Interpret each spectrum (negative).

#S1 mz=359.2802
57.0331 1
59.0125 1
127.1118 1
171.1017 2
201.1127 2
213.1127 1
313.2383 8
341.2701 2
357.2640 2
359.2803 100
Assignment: Candidate ion formulas, none certain: C20H39O5- (score 0.93, explains 24%). If right, neutral C20H40O5, [M-H]-. Under C20H39O5-: fragment formulas: 341.2701 C20H37O4-, 313.2383 C18H33O4-, 201.1127 C10H17O4-. Losses from the precursor: H2O to 341.2701, C2H6O to 313.2383. Energy setting: 27.5.

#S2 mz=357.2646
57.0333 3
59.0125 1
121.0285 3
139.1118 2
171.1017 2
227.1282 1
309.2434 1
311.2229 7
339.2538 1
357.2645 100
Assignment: Likely formula C20H38O5 ([M-H]-, ion C20H37O5-). Energy setting: 27.5.

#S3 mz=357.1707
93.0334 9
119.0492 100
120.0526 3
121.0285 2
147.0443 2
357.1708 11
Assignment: Best ion formula, uncertain: C21H25O5-. Energy setting: 27.5.

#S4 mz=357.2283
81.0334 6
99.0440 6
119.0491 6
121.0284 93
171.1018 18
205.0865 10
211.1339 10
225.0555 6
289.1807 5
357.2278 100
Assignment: Best ion formula, uncertain: C19H33O6-. Energy setting: 27.5.

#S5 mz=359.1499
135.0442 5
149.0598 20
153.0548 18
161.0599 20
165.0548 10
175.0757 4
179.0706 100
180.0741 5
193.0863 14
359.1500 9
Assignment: The ion is C20H23O6-. Energy setting: 27.5.

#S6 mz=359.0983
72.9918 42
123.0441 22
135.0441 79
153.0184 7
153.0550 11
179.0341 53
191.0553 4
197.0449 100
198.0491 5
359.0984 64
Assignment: Losses from the precursor: C6H10O5 to 197.0449, C6H12O6 to 179.0341. Energy setting: 27.5.

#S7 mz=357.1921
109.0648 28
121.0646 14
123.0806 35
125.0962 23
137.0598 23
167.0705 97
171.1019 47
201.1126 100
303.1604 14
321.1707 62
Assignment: Losses from the precursor: 2 H2O to 321.1707, 3 H2O to 303.1604. Energy setting: 27.5.

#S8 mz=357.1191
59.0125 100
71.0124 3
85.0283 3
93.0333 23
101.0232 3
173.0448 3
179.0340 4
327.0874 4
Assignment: Likely formula C16H22O9 ([M-H]-, ion C16H21O9-). Energy setting: 27.5.

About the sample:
Source given for the study: Morus alba
Instrument: Q Exactive
Data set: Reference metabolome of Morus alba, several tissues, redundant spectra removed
